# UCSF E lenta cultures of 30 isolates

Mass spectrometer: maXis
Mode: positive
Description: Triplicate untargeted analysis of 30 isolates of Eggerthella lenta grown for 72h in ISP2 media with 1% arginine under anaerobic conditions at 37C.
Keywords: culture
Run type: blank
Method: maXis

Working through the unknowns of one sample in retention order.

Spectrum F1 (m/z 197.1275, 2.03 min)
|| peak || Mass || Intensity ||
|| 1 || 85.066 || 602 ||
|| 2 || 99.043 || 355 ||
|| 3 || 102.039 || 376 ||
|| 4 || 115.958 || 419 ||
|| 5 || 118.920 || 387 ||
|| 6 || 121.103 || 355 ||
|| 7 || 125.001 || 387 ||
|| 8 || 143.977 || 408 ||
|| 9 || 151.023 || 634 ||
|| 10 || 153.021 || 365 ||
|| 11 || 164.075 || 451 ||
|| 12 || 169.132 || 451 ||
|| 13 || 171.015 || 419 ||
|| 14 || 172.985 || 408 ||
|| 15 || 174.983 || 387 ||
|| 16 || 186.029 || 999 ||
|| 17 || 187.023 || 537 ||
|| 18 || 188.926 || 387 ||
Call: Precursor loses CO to 169.132. Low-mass fragments fit 85.066 C5H9O+.

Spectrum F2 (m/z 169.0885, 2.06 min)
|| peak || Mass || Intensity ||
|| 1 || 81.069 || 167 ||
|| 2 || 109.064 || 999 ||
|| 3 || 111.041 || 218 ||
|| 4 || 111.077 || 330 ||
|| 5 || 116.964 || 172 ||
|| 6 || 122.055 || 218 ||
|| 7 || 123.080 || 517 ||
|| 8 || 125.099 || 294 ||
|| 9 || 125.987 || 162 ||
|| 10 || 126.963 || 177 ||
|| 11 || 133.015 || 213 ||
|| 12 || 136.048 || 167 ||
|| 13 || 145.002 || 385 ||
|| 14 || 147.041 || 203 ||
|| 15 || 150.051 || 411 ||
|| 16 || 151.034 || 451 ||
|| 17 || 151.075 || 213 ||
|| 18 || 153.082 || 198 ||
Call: Precursor loses CO2 to 125.099.

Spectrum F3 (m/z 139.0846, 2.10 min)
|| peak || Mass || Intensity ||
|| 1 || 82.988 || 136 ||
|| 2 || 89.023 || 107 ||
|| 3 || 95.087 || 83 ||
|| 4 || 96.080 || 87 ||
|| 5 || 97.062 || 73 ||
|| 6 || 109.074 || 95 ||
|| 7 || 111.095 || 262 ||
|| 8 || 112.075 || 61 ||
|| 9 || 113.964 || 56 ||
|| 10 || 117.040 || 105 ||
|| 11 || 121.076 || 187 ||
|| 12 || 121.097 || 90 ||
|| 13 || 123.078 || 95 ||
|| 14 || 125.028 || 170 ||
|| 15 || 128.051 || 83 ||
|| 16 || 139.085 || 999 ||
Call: Precursor loses HCN to 112.075, CH2O to 109.074, HNCO to 96.080. Low-mass fragments fit 121.076 C7H9N2+.

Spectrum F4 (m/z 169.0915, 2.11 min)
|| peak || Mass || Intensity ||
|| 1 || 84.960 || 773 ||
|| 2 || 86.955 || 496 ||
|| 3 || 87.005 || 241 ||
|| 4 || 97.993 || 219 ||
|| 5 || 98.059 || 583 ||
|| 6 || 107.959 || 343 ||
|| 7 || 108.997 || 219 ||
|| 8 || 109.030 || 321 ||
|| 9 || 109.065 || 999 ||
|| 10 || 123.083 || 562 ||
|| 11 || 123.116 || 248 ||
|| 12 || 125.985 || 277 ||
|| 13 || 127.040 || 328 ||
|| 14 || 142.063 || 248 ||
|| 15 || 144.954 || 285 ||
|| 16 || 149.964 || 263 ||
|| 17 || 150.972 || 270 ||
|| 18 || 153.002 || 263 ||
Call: Low-mass fragments fit 123.116 C9H15+.

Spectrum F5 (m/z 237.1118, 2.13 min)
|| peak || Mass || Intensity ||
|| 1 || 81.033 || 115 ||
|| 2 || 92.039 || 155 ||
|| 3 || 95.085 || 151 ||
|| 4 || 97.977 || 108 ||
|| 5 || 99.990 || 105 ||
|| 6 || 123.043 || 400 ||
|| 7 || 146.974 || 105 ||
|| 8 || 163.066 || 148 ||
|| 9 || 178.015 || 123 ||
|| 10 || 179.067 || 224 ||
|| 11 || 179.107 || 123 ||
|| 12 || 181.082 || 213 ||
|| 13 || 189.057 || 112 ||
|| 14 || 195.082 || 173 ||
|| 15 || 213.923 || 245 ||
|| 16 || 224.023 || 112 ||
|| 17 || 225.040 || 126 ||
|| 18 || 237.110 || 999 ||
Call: Best ion formula, uncertain: C11H18NaO4+. The call may need more than this one scan.

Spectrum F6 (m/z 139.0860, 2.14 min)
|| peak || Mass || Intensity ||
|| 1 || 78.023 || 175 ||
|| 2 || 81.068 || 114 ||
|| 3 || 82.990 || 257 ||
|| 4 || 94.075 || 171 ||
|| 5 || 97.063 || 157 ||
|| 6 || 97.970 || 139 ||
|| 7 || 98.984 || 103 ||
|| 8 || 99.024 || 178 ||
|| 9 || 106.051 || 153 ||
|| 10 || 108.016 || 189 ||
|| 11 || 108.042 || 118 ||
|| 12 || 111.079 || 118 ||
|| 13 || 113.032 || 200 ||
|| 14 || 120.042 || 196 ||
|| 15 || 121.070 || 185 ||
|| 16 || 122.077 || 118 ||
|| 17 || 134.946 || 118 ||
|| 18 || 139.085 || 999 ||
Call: Best ion formula, uncertain: C7H11N2O+. This scan alone may not settle the call. Some main peaks are unassigned, so the spectrum may be mixed.

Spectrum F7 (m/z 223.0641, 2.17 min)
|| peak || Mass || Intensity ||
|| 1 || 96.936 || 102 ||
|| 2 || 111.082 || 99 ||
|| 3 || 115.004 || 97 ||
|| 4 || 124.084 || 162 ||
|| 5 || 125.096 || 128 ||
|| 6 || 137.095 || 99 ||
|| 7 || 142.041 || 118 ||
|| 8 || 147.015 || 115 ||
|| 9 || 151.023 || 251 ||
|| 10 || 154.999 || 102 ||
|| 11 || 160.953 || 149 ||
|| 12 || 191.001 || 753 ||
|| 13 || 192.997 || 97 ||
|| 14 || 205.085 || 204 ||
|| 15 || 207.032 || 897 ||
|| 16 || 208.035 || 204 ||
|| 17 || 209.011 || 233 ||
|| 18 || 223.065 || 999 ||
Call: Not annotated.

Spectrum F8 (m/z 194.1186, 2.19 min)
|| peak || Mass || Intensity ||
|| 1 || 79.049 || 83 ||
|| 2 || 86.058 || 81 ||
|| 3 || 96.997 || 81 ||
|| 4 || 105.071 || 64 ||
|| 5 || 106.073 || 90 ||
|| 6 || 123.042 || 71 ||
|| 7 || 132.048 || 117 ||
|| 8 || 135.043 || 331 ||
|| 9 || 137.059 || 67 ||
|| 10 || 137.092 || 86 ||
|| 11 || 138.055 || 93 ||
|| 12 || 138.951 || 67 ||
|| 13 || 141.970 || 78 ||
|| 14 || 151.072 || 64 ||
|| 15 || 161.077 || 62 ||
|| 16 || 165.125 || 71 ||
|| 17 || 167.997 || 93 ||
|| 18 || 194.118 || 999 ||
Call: Best ion formula, uncertain: C11H16NO2+.

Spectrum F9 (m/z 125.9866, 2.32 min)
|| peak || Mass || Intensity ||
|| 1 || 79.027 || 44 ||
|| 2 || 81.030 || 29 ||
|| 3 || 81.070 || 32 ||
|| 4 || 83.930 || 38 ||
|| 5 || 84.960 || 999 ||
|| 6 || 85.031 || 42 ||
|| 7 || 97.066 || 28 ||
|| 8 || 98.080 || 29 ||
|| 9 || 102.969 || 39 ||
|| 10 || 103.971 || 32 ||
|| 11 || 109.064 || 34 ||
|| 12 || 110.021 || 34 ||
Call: Reads as calcium adduct ion (CaC3H4NO2+).

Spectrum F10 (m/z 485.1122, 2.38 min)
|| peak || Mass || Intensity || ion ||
|| 1 || 159.985 || 70 ||  ||
|| 2 || 185.091 || 65 ||  ||
|| 3 || 201.998 || 70 || C7H5FNO3S+ ||
|| 4 || 219.088 || 63 ||  ||
|| 5 || 234.038 || 63 ||  ||
|| 6 || 253.153 || 61 ||  ||
|| 7 || 286.926 || 74 ||  ||
|| 8 || 298.092 || 94 || C14H17FNO3S+ ||
|| 9 || 301.071 || 70 ||  ||
|| 10 || 307.689 || 79 ||  ||
|| 11 || 326.094 || 70 ||  ||
|| 12 || 332.685 || 74 ||  ||
|| 13 || 356.071 || 65 ||  ||
|| 14 || 402.191 || 67 ||  ||
|| 15 || 419.038 || 69 ||  ||
|| 16 || 434.047 || 69 ||  ||
|| 17 || 482.777 || 69 ||  ||
|| 18 || 485.111 || 999 || precursor ||
Call: Best ion formula, uncertain: C23H21F3N2NaO3S+. This ion alone may not settle the call.

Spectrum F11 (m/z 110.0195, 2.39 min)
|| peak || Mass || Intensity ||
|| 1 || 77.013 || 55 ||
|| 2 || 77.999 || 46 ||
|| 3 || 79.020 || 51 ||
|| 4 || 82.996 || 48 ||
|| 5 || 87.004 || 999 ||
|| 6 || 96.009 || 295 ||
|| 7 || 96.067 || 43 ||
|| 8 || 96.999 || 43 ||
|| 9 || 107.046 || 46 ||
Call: Reads as magnesium adduct ion (MgC2H7O2Na+). This scan alone may not settle the call.

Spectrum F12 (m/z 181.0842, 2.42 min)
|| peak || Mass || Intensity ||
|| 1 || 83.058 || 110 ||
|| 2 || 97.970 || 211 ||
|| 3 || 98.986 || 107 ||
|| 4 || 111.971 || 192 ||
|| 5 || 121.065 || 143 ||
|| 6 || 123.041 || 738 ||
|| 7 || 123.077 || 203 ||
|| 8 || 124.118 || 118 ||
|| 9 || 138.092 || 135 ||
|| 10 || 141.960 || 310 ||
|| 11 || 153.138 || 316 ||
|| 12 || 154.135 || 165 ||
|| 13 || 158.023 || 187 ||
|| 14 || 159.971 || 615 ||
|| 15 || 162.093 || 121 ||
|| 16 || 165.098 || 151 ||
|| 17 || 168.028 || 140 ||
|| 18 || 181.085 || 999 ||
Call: No confident match or formula.

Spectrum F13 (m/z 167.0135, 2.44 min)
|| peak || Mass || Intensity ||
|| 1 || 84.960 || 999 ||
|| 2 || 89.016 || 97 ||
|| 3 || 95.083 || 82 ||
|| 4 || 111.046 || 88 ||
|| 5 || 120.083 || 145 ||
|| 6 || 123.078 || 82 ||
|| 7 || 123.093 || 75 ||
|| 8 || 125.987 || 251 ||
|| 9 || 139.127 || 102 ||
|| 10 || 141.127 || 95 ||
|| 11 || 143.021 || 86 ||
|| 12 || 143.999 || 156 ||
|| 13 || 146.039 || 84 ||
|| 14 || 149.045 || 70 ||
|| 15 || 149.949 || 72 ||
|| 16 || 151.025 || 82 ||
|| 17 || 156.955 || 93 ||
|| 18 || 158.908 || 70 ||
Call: Reads as inorganic or metal-containing ion. This scan alone may not settle the call.

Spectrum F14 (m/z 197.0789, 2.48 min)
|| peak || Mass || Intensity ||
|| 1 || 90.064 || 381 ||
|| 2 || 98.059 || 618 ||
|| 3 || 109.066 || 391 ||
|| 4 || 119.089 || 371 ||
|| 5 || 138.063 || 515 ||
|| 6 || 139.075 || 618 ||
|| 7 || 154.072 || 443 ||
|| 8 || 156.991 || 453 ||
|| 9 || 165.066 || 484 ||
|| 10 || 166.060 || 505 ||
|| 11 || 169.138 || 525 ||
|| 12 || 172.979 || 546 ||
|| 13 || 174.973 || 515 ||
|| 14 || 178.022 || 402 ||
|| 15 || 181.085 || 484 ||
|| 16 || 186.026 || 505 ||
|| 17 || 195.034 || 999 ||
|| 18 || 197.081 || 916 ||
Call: Best ion formula, uncertain: C8H14NaO4+. The call may need more than this one scan.

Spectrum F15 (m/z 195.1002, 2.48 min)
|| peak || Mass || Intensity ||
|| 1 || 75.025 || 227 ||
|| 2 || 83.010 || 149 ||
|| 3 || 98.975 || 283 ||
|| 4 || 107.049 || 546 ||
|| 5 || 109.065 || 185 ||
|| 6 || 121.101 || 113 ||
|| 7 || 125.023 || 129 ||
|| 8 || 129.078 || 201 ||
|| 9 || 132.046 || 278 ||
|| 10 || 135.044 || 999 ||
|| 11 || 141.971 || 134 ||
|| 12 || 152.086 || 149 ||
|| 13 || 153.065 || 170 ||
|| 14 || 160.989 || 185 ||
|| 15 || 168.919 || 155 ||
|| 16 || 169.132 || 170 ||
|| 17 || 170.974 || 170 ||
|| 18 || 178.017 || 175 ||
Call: Low-mass fragments fit 121.101 C9H13+, 109.065 C7H9O+.

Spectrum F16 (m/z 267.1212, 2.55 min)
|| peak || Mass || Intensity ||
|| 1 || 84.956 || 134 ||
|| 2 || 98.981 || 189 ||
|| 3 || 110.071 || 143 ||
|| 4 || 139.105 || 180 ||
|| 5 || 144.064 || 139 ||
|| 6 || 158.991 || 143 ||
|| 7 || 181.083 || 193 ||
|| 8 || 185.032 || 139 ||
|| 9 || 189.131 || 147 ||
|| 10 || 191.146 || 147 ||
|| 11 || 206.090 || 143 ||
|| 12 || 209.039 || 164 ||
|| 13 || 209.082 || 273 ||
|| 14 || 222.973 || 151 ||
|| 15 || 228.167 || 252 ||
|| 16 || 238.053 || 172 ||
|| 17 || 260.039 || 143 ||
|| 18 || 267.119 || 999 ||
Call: No annotation.

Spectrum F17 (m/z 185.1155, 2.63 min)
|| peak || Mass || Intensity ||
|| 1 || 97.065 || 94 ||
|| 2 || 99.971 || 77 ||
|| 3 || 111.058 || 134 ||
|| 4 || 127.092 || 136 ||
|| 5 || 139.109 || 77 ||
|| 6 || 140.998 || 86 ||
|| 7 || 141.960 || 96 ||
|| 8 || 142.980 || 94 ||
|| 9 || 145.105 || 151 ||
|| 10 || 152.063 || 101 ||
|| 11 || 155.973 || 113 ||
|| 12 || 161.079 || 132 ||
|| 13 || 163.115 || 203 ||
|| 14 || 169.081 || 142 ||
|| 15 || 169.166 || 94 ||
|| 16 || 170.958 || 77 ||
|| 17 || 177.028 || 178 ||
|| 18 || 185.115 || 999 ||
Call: Precursor loses CH2O2 to 139.109.

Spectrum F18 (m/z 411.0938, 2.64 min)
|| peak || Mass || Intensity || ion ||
|| 1 || 84.079 || 82 ||  ||
|| 2 || 86.096 || 121 ||  ||
|| 3 || 88.039 || 60 || C3H6NO2+ ||
|| 4 || 93.045 || 59 ||  ||
|| 5 || 116.067 || 62 ||  ||
|| 6 || 147.992 || 82 ||  ||
|| 7 || 157.038 || 62 ||  ||
|| 8 || 163.038 || 67 || C9H7O3+ ||
|| 9 || 199.029 || 65 ||  ||
|| 10 || 201.043 || 76 ||  ||
|| 11 || 211.096 || 59 ||  ||
|| 12 || 235.009 || 89 ||  ||
|| 13 || 238.081 || 76 ||  ||
|| 14 || 261.141 || 74 ||  ||
|| 15 || 346.020 || 77 ||  ||
|| 16 || 357.197 || 65 ||  ||
|| 17 || 359.018 || 79 ||  ||
|| 18 || 411.094 || 999 || precursor ||
Call: Best ion formula, uncertain: C20H15F3N2NaO3+. This ion alone may not settle the call.

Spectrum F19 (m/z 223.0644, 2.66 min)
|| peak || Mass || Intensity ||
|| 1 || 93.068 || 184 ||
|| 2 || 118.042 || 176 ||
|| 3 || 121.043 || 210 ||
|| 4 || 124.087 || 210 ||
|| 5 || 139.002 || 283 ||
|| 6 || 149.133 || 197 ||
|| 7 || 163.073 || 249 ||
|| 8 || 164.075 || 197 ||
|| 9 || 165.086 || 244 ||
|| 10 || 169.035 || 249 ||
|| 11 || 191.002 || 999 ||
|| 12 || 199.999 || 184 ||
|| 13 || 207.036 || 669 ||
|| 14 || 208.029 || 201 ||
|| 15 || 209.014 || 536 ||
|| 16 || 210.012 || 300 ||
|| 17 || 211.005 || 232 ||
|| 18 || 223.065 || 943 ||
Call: Low-mass fragments fit 124.087 C6H10N3+.

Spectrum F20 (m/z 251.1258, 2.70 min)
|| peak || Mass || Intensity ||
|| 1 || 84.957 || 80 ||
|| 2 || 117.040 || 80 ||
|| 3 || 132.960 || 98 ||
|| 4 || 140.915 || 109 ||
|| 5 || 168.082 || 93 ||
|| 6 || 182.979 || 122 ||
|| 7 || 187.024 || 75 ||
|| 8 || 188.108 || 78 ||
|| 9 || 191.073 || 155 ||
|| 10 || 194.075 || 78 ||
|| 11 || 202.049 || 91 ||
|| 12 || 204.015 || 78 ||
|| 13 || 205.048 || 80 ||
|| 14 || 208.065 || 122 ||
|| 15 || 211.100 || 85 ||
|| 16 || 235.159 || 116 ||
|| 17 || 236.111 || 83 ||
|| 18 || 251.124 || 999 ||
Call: Best ion formula, uncertain: C12H20NaO4+. This ion alone may not settle the call.

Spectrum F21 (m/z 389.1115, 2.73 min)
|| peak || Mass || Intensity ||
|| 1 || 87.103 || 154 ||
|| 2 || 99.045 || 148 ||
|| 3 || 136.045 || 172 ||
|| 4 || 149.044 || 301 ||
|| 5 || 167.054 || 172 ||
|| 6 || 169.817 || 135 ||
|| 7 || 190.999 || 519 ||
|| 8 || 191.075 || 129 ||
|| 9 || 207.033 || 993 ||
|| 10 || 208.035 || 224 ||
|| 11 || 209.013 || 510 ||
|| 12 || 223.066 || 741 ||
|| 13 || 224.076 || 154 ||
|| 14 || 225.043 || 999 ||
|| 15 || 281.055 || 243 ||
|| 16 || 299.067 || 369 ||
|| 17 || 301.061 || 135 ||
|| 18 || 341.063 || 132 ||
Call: Low-mass fragments fit 99.045 C5H7O2+. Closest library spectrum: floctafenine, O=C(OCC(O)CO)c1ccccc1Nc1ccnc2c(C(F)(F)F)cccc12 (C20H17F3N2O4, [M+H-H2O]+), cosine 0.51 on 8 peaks; too weak to name it.

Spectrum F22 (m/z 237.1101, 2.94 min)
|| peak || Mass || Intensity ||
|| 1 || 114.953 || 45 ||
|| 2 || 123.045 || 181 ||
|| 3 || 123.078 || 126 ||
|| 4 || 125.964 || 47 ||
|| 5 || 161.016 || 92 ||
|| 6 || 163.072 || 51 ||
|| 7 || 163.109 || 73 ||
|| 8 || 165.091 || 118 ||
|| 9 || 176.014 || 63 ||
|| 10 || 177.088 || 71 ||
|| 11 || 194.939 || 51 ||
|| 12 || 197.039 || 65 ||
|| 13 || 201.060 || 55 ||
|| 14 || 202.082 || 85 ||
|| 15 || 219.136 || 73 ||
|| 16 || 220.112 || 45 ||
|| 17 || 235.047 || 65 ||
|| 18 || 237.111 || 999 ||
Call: Best ion formula, uncertain: C11H18NaO4+.

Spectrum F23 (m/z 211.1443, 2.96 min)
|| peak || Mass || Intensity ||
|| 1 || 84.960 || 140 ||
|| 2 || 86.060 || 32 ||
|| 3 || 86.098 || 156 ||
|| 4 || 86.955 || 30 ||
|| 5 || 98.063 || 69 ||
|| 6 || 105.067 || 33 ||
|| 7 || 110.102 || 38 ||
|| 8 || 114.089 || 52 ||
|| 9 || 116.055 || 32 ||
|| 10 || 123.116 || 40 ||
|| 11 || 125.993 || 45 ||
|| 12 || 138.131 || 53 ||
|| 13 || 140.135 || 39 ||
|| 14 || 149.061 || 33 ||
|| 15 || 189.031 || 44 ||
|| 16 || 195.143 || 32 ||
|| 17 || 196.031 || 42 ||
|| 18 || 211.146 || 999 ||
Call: Best ion formula, uncertain: C11H19N2O2+.

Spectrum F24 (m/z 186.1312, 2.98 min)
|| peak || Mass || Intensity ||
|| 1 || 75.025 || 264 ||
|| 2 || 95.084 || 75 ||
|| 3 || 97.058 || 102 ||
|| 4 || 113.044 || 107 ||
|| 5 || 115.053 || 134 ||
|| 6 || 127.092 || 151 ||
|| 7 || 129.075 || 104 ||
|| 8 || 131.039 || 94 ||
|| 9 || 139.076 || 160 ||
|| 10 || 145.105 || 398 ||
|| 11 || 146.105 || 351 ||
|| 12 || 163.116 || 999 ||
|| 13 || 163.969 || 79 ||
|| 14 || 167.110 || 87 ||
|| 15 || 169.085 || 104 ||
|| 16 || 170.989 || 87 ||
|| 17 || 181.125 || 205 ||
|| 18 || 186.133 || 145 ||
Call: No annotation.

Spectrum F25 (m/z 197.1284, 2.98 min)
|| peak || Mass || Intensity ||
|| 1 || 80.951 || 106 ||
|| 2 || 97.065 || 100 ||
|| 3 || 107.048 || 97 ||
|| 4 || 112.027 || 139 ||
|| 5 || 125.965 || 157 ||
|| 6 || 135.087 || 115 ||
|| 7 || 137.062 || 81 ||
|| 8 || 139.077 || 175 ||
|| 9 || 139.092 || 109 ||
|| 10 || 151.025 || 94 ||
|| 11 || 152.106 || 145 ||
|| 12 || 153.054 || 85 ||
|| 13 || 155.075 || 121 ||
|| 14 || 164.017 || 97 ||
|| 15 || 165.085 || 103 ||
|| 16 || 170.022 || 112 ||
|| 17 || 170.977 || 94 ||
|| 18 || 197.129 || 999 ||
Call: Best ion formula, uncertain: C10H17N2O2+. This scan alone may not settle the call.
